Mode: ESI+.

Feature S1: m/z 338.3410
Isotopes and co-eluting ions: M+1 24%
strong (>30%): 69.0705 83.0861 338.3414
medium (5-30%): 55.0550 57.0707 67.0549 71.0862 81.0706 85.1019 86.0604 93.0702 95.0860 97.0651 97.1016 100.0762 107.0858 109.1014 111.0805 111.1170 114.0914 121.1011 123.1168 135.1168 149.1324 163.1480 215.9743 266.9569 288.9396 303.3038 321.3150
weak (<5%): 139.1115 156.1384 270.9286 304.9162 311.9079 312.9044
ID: Probably FA 22:1 amide, C22H43NO, as [M+H]+. Confidence 0.84. Retention time: 18.4 min. Collision energy 35.
Peak formulas, by exact mass: 338.3414: precursor; 321.3150: C22H41O+ loss of NH3; 163.1480: C12H19+ loss of C10H25NO; 156.1384: C9H18NO+ loss of C13H26; 149.1324: C11H17+ loss of C11H27NO; 139.1115: C9H15O+ loss of C13H29N; 135.1168: C10H15+; 123.1168: C9H15+; 121.1011: C9H13+; 114.0914: C6H12NO+; 111.1170: C8H15+; 111.0805: C7H11O+; 109.1014: C8H13+; 107.0858: C8H11+; 100.0762: C5H10NO+; 97.1016: C7H13+; 97.0651: C6H9O+; 95.0860: C7H11+; 93.0702: C7H9+; 86.0604: C4H8NO+; 85.1019: C6H13+; 83.0861: C6H11+; 81.0706: C6H9+; 71.0862: C5H11+; 69.0705: C5H9+; 67.0549: C5H7+; 57.0707: C4H9+; 55.0550: C4H7+

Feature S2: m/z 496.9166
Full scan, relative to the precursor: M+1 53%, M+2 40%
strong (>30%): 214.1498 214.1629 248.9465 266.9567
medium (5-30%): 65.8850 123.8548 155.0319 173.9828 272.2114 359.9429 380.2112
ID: Reads as inorganic or metal-containing ion. This scan alone may not settle the call. Confidence 0.78. Retention time: 18.4 min. Collision energy 35.

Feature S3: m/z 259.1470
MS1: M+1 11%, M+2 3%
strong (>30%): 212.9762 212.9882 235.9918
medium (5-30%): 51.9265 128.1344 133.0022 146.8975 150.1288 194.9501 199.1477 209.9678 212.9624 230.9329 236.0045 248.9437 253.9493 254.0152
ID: Reads as inorganic or metal-containing ion. This scan alone may not settle the call. Confidence 0.78. Retention time: 18.4 min. Collision energy 35.

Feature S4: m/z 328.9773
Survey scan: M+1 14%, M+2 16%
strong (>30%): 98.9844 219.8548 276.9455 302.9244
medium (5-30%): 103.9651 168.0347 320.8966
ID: Reads as inorganic or metal-containing ion. Confidence 0.65. Retention time: 18.4 min. Collision energy 35.

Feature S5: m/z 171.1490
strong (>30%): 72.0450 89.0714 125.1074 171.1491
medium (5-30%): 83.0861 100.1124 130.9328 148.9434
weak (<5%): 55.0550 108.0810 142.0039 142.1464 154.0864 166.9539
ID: Likely formula C9H18N2O ([M+H]+, ion C9H19N2O+). Confidence 0.80. The spectrum may be mixed. Retention time: 18.5 min. Collision energy 35.
Peak formulas, by exact mass: 171.1491: precursor; 125.1074: C7H13N2+ loss of C2H6O; 100.1124: C6H14N+ loss of C3H5NO; 89.0714: C3H9N2O+ loss of C6H10; 83.0861: C6H11+ loss of C3H8N2O; 72.0450: C3H6NO+ loss of C6H13N

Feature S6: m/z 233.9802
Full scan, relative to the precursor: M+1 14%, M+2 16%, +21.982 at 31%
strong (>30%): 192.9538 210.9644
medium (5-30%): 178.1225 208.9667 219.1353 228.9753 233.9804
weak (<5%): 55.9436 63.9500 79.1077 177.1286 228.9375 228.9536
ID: Reads as inorganic or metal-containing ion. Confidence 0.80. Retention time: 18.5 min. Collision energy 35.

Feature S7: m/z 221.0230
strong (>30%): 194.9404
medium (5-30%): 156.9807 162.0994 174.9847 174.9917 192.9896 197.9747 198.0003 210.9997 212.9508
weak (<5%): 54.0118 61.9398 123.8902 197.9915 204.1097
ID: Reads as inorganic or metal-containing ion. Confidence 0.80. The spectrum may be mixed. Retention time: 18.5 min. Collision energy 35.

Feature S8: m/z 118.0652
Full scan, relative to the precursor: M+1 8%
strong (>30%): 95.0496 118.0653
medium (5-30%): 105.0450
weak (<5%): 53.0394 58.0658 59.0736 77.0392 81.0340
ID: Best ion formula, uncertain: C8H8N+. Retention time: 18.5 min. Collision energy 35.

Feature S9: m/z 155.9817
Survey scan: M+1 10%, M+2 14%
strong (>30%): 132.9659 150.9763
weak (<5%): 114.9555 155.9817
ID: Reads as inorganic or metal-containing ion. Confidence 0.80. Retention time: 18.5 min. Collision energy 35.

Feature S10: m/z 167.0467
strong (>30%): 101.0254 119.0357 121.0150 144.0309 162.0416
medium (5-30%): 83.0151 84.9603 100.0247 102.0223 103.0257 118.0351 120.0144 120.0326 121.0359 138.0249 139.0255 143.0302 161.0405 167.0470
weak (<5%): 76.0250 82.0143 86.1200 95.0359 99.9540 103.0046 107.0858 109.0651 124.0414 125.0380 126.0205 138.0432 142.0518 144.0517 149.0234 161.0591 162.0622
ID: Best ion formula, uncertain: C5H12O4P+. Another ion of the same compound would help confirm this. Some main peaks are unassigned, so the spectrum may be mixed. The spectrum may be mixed. Retention time: 18.5 min. Collision energy 35.

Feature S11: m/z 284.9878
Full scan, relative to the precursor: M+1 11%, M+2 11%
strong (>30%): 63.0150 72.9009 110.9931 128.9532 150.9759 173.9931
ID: Reads as inorganic or metal-containing ion. This scan alone may not settle the call. Confidence 0.78. Retention time: 18.5 min. Collision energy 35.

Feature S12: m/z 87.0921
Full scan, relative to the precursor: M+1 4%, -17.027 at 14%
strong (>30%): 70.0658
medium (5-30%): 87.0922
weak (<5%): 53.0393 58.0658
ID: Likely formula C4H10N2 ([M+H]+, ion C4H11N2+). Confidence 0.85. Retention time: 18.5 min. Collision energy 35.
Peak formulas, by exact mass: 87.0922: precursor; 70.0658: C4H8N+ loss of NH3
Structure candidates for C4H10N2 [M+H]+, most likely first: 2-methylprop-1-ene-1,1-diamine, CC(C)=C(N)N 0.11; 1-imino-2-methylpropan-2-amine, CC(C)(N)C=N 0.04; but-3-ene-1,1-diamine, C=CCC(N)N 0.04; 2-(methylideneamino)propan-2-amine, C=NC(C)(C)N 0.04; pyrrolidin-3-amine, NC1CCNC1 0.03; something else 0.74

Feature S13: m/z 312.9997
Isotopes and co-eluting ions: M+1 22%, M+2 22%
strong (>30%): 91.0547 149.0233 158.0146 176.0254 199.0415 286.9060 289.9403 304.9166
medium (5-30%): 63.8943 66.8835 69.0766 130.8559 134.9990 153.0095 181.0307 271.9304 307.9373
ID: By mass alone: 149.0233 C8H5O3+, 91.0547 C7H7+. Commonly read as 149.0233 (phthalate), 91.0547 (benzyl or tropylium), though other structures fit. Retention time: 18.6 min. Collision energy 35.

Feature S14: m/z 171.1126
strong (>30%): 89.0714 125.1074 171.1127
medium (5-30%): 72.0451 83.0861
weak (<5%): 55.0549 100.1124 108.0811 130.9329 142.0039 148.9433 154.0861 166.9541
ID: Likely formula C8H14N2O2 ([M+H]+, ion C8H15N2O2+). Class: Carboxylic acids and derivatives. Confidence 0.83. The spectrum may be mixed. Retention time: 18.6 min. Collision energy 35.
Peak formulas, by exact mass: 171.1127: precursor; 125.1074: C7H13N2+ loss of CH2O2; 89.0714: C3H9N2O+ loss of C5H6O; 83.0861: C6H11+ loss of C2H4N2O2; 72.0451: C3H6NO+ loss of C5H9NO

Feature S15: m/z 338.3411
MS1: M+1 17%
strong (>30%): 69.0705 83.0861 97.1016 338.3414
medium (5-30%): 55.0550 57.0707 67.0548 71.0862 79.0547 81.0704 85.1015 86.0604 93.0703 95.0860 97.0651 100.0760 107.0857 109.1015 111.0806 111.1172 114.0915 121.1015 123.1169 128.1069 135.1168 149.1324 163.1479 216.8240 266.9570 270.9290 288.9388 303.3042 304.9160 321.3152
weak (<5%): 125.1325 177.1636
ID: Probably FA 22:1 amide, C22H43NO, as [M+H]+. Confidence 0.84. Retention time: 18.6 min. Collision energy 35.
Peak formulas, by exact mass: 338.3414: precursor; 321.3152: C22H41O+ loss of NH3; 177.1636: C13H21+ loss of C9H23NO; 163.1479: C12H19+ loss of C10H25NO; 149.1324: C11H17+ loss of C11H27NO; 135.1168: C10H15+; 128.1069: C7H14NO+; 125.1325: C9H17+; 123.1169: C9H15+; 121.1015: C9H13+; 114.0915: C6H12NO+; 111.1172: C8H15+; 111.0806: C7H11O+; 109.1015: C8H13+; 107.0857: C8H11+; 100.0760: C5H10NO+; 97.1016: C7H13+; 97.0651: C6H9O+; 95.0860: C7H11+; 93.0703: C7H9+; 86.0604: C4H8NO+; 85.1015: C6H13+; 83.0861: C6H11+; 81.0704: C6H9+; 79.0547: C6H7+; 71.0862: C5H11+; 69.0705: C5H9+; 67.0548: C5H7+; 57.0707: C4H9+; 55.0550: C4H7+

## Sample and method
MS platform: Q Exactive
Sample: run type: blank; method: HILIC positive mode DDA
Data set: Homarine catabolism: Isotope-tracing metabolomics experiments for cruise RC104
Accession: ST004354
